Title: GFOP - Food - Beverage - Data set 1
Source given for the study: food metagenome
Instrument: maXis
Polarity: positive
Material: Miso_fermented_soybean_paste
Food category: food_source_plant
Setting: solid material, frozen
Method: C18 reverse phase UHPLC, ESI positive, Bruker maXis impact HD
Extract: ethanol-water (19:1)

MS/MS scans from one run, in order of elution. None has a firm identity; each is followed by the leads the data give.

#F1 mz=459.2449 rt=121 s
strong (>30%): 215.140 [C10H19N2O3+] 247.131 [C13H17N3O2+•] 265.144 [C15H21O4+]
medium (5-30%): 116.071 [C5H10NO2+] 175.075 [C11H11O2+] 187.110 [C11H13N3+•] 188.095 [C11H12N2O+•] 203.107 [C13H15O2+] 217.121 [C12H15N3O+•] 229.121 [C13H15N3O+•]
Result: Ion C20H35N4O8+, likely [M+H]+ of C20H34N4O8; structure open. A better scan would help confirm this.
Candidates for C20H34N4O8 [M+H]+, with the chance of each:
CCC(C)C(NC(=O)C(N)CCC(=O)O)C(=O)N1CCCC1C(=O)NC(C(=O)O)C(C)O (in silico), p=0.13
CC(C)CC(NC(=O)C(N)CCC(=O)O)C(=O)N1CCCC1C(=O)NC(C(=O)O)C(C)O (in silico), p=0.03
none of these, p=0.84

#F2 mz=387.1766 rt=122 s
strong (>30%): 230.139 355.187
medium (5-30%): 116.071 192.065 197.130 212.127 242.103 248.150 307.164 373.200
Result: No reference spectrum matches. Formula candidates: C17H27N2O8+ (67% of fragment height). Fragments with one fitting formula: 116.071 C5H10NO2+.

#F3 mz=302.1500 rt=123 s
strong (>30%): 70.067 130.066 [C9H8N+] 146.060 [C9H8NO+] 159.091 188.071 [C11H10NO2+]
medium (5-30%): 86.097 [C5H12N+] 144.081 [C10H10N+] 158.097 [C11H12N+] 170.061 [C11H8NO+] 189.074
Result: Tentatively prolyltryptophan, O=C(O)C(Cc1c[nH]c2ccccc12)NC(=O)C1CCCN1 or a related isomer (C16H19N3O3, [M+H]+).
Candidates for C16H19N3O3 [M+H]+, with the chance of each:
prolyltryptophan, O=C(O)C(Cc1c[nH]c2ccccc12)NC(=O)C1CCCN1, p=0.63
none of these, p=0.37

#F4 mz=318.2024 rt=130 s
strong (>30%): 159.113 [C7H15N2O2+]
medium (5-30%): 114.093 [C6H12NO+] 116.051 120.082 130.065 [C9H8N+] 144.043 160.114 172.040 [C10H6NO2+] 173.092 173.129 [C8H17N2O2+]
Result: Ion C14H28N3O5+, likely [M+H]+ of C14H27N3O5; structure open.
Candidates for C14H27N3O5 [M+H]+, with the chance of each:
Ser-Val-Leu, CC(C)CC(NC(=O)C(NC(=O)C(N)CO)C(C)C)C(=O)O, p=0.23
Ser-Val-Ile, CCC(C)C(NC(=O)C(NC(=O)C(N)CO)C(C)C)C(=O)O, p=0.09
Val-Ser-Ile, CCC(C)C(NC(=O)C(CO)NC(=O)C(N)C(C)C)C(=O)O, p=0.07
Val-Ser-Leu, CC(C)CC(NC(=O)C(CO)NC(=O)C(N)C(C)C)C(=O)O, p=0.04
none of these, p=0.57

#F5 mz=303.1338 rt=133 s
strong (>30%): 195.092 [C13H11N2+] 285.122
medium (5-30%): 86.098 157.134 196.094 207.092 [C14H11N2+ (C2H8O4 lost)] 286.126
weak (<5%): 225.101 303.135 [C16H19N2O4+ precursor]
Result: Tentatively Aspergillspin B, OCC(O)C(O)CC(O)c1nccc2c1[nH]c1ccccc12 (C16H18N2O4, [M+H]+).
Candidates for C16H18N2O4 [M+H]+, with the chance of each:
Aspergillspin B, OCC(O)C(O)CC(O)c1nccc2c1[nH]c1ccccc12, p=0.63
none of these, p=0.37

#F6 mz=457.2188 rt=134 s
strong (>30%): 136.076 [C8H10NO+] 280.119 [C14H18NO5+] 373.177 [C20H25N2O5+ (CH8O4 lost)] 421.196
medium (5-30%): 138.055 [C7H8NO2+] 210.115 [C14H14N2+•] 214.087 [C13H12NO2+] 262.110 374.177 403.184 [C18H29NO9+•]
Result: Ion C21H33N2O9+, likely [M+H]+ of C21H32N2O9; structure open.

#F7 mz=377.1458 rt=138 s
strong (>30%): 159.092 [C10H11N2+] 188.070 [C11H10NO2+]
medium (5-30%): 130.066 [C9H8N+] 132.082 [C9H10N+] 145.062 [C5H9N2O3+] 146.060 [C9H8NO+] 189.073 205.098 [C11H13N2O2+] 216.111 262.117
Result: Likely NC(CC(=O)O)C(=O)NCC(=O)NC(Cc1c[nH]c2ccccc12)C(=O)O or a close isomer (C17H20N4O6, [M+H]+).
Candidates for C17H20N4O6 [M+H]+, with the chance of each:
NC(CC(=O)O)C(=O)NCC(=O)NC(Cc1c[nH]c2ccccc12)C(=O)O, p=0.73
none of these, p=0.27

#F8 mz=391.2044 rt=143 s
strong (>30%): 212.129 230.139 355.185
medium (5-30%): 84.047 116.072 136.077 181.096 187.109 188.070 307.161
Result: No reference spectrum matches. No formula scored well. Mass differences fit 2 H2O to 355.185. Fragments with one fitting formula: 136.077 C8H10NO+, 116.072 C5H10NO2+.

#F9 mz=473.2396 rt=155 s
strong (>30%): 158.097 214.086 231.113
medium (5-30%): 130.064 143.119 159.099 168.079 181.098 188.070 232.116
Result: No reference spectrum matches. No formula scored well. Fragments with one fitting formula: 158.097 C11H12N+, 143.119 C7H15N2O+.

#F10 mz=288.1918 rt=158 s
strong (>30%): 86.097 [C5H12N+] 129.102 [C6H13N2O+] 170.097 [C12H12N+]
medium (5-30%): 72.083 132.102 [C6H14NO2+] 156.085 158.098 168.079 [C9H12O3+•] 180.083 216.101
Result: Ion C13H26N3O4+, likely [M+H]+ of C13H25N3O4; structure open. A better scan would help confirm this.

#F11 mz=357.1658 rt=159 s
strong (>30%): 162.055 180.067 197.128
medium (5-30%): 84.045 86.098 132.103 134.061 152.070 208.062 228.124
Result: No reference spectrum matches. No formula scored well. Mass differences fit C5H7NO3 to 228.124. Fragments with one fitting formula: 132.103 C6H14NO2+, 84.045 C4H6NO+.

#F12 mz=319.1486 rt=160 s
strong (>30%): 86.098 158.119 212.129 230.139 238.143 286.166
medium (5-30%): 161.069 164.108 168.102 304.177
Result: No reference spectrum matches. No formula scored well. Fragments with one fitting formula: 164.108 C10H14NO+.

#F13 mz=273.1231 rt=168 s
strong (>30%): 195.092 [C13H11N2+ (C2H6O3 lost)]
medium (5-30%): 196.095 255.114 [C15H15N2O2+ (H2O lost)]
weak (<5%): 206.084
Result: Tentatively 4-(9H-Pyrido[3,4-b]indol-1-yl)-1,2,4-butanetriol, OCC(O)CC(O)c1nccc2c1[nH]c1ccccc12 (C15H16N2O3, [M+H]+). Class: Harmala alkaloids.
Candidates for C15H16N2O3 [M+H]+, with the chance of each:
4-(9H-Pyrido[3,4-b]indol-1-yl)-1,2,4-butanetriol, OCC(O)CC(O)c1nccc2c1[nH]c1ccccc12, p=0.54
Cc1cnc(C(O)C(O)CO)c2[nH]c3ccccc3c12 (in silico), p=0.03
none of these, p=0.43

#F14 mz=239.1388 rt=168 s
strong (>30%): 131.051 [C9H7O+] 134.097 [C9H12N+] 159.044
medium (5-30%): 84.082 [C5H10N+] 103.055 [C8H7+] 135.097 160.046 176.108 [C11H14NO+ (CH5NO2 lost)] 197.130
Result: Ion C12H19N2O3+, likely [M+H]+ of C12H18N2O3; structure open. A better scan would help confirm this.

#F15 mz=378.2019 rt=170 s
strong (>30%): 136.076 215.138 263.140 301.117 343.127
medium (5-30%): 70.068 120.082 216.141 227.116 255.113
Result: The ion is C19H28N3O5+. A better scan would help confirm this.

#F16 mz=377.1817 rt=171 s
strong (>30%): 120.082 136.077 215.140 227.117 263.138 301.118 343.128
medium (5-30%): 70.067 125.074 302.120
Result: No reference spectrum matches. No formula scored well. Fragments with one fitting formula: 136.077 C8H10NO+, 120.082 C8H10N+. Often a marker: 136.077 (tyrosine immonium), 120.082 (phenylalanine immonium); isomers are possible.

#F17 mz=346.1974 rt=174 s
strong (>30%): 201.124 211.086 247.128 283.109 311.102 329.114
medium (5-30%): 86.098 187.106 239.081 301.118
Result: The ion is C15H28N3O6+. A better scan would help confirm this. Much of the strong signal is not assigned to this ion.

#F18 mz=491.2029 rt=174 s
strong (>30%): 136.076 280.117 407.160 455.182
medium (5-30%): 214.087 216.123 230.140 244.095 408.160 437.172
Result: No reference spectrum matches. No formula scored well. Mass differences fit 2 H2O to 455.182, 3 H2O to 437.172. Fragments with one fitting formula: 136.076 C8H10NO+. Often a marker: 136.076 (tyrosine immonium); isomers are possible.

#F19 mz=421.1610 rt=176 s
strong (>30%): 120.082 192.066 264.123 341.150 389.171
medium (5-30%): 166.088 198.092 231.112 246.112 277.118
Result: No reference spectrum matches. No formula scored well. Fragments with one fitting formula: 120.082 C8H10N+. Often a marker: 120.082 (phenylalanine immonium); isomers are possible.

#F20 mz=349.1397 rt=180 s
strong (>30%): 86.098 [C5H12N+] 128.107 [C7H14NO+] 132.103 [C6H14NO2+] 136.076 [C8H10NO+] 174.112 254.081 331.129 [C17H19N2O5+ (H2O lost)]
medium (5-30%): 156.102 [C8H14NO2+] 170.059 208.074 [C11H12O4+•]
Result: Ion formula probably C17H21N2O6+. A better scan would help confirm this.

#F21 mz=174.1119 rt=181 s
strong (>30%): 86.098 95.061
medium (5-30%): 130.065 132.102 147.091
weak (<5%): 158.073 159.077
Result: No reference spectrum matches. No formula scored well. Mass differences fit C2H2O to 132.102. Fragments with one fitting formula: 95.061 C5H7N2+.

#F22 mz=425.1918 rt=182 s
strong (>30%): 264.123 341.149 [C19H21N2O4+ (CH8O4 lost)] 389.171 [C20H25N2O6+ (2 H2O lost)]
medium (5-30%): 116.071 [C5H10NO2+] 120.081 [C8H10N+] 198.092 [C13H12NO+] 246.112 265.126 342.153 390.174
Result: Ion C20H29N2O8+, likely [M+H]+ of C20H28N2O8; structure open.
Candidates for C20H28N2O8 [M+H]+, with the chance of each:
O=C(CNC(Cc1ccccc1)C(=O)N1CCCC1C(=O)O)C(O)C(O)C(O)CO (in silico), p=0.19
O=C(O)C1CCCN1C(=O)C(Cc1ccccc1)NCC1(O)OC(CO)C(O)C1O (in silico), p=0.04
none of these, p=0.77

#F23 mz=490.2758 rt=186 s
strong (>30%): 216.123 [C10H18NO4+] 230.138 406.234 [C21H32N3O5+ (CH8O4 lost)] 454.253
medium (5-30%): 198.112 212.128 [C11H18NO3+] 215.139 [C10H19N2O3+] 229.155 [C11H21N2O3+] 231.137 [C13H17N3O+•] 248.150 [C11H22NO5+]
Result: Ion C22H40N3O9+, likely [M+H]+ of C22H39N3O9; structure open.

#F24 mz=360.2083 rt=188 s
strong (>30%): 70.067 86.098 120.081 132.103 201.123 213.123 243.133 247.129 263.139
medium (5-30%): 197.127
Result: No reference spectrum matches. No formula scored well. Fragments with one fitting formula: 132.103 C6H14NO2+, 120.081 C8H10N+. Often a marker: 120.081 (phenylalanine immonium); isomers are possible.

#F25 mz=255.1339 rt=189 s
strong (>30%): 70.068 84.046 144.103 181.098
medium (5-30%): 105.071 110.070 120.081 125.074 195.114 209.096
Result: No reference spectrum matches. No formula scored well. Fragments with one fitting formula: 144.103 C7H14NO2+, 120.081 C8H10N+.

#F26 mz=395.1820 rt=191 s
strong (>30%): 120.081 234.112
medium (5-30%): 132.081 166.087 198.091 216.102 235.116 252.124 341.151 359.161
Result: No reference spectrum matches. No formula scored well. Mass differences fit 2 H2O to 359.161, 3 H2O to 341.151. Fragments with one fitting formula: 132.081 C9H10N+, 120.081 C8H10N+. Often a marker: 120.081 (phenylalanine immonium); isomers are possible.

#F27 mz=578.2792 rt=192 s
strong (>30%): 578.279 [C25H41N5NaO9+ precursor]
medium (5-30%): 255.065 285.120 338.168 [C11H24N5O7+] 481.228 [C20H34N4NaO8+ (C5H7NO lost)] 534.254 [C23H37N5NaO8+ (C2H4O lost)]
weak (<5%): 256.068 302.148 [C14H21N3NaO3+] 482.227 560.271 [C25H39N5NaO8+ (H2O lost)]
Result: Ion formula probably C25H41N5NaO9+.

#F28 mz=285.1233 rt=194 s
strong (>30%): 114.056 [C5H8NO2+] 130.066 [C9H8N+] 144.081 [C10H10N+] 170.060
medium (5-30%): 70.066 [C4H8N+] 115.056 132.083 142.065 [C10H8N+] 145.084 171.065
Result: Ion formula probably C16H17N2O3+.

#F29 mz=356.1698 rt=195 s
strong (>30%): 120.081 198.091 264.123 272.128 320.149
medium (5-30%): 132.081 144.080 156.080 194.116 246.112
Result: Ion C17H26NO7+, likely [M+H]+ of C17H25NO7; structure open.

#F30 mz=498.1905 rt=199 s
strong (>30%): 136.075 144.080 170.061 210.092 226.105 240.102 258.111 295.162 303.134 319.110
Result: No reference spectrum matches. No formula scored well.

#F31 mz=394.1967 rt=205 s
strong (>30%): 120.082 [C8H10N+] 136.075 166.086 [C9H12NO2+] 229.156 [C11H21N2O3+] 235.108 [C12H15N2O3+] 281.113 [C13H17N2O5+]
medium (5-30%): 86.099 188.070 282.114 394.202 [C19H28N3O6+ precursor]
Result: Ion formula probably C19H28N3O6+.
Candidates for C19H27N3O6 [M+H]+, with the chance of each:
Leu-Asp-Phe, CC(C)CC(N)C(=O)NC(CC(=O)O)C(=O)NC(Cc1ccccc1)C(=O)O, p=0.16
Ile-Asp-Phe, CCC(C)C(N)C(=O)NC(CC(=O)O)C(=O)NC(Cc1ccccc1)C(=O)O, p=0.10
Asp-Leu-Phe, CC(C)CC(NC(=O)C(N)CC(=O)O)C(=O)NC(Cc1ccccc1)C(=O)O, p=0.06
Asp-Ile-Phe, CCC(C)C(NC(=O)C(N)CC(=O)O)C(=O)NC(Cc1ccccc1)C(=O)O, p=0.03
none of these, p=0.65

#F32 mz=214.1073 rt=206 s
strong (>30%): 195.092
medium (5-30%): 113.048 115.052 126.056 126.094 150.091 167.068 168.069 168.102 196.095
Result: Ion C10H16NO4+, likely [M+H]+ of C10H15NO4; structure open. Much of the strong signal is not assigned to this ion.

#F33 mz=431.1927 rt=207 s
strong (>30%): 116.072 [C5H10NO2+] 132.080 [C9H10N+] 157.061 [C6H9N2O3+] 159.092 [C10H11N2+] 180.066 [C9H10NO3+] 187.087 [C11H11N2O+] 188.071 [C11H10NO2+] 270.125 [C15H16N3O2+] 288.133 [C12H20N2O6+•]
medium (5-30%): 130.066 [C9H8N+]
Result: Ion formula probably C21H27N4O6+.

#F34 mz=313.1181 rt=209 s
strong (>30%): 126.055 [C6H8NO2+] 138.055 [C7H8NO2+] 144.081 [C10H10N+] 146.061 [C9H8NO+] 184.061 [C8H10NO4+] 188.072
medium (5-30%): 130.065 [C9H8N+] 136.038 170.061 [C11H8NO+] 313.120 [C17H17N2O4+ precursor]
Result: Ion C17H17N2O4+, likely [M+H]+ of C17H16N2O4; structure open.
Candidates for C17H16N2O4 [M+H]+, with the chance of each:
Calipyridone C, Cc1cc(O)cc(=O)n1C(Cc1c[nH]c2ccccc12)C(=O)O, p=0.52
none of these, p=0.48
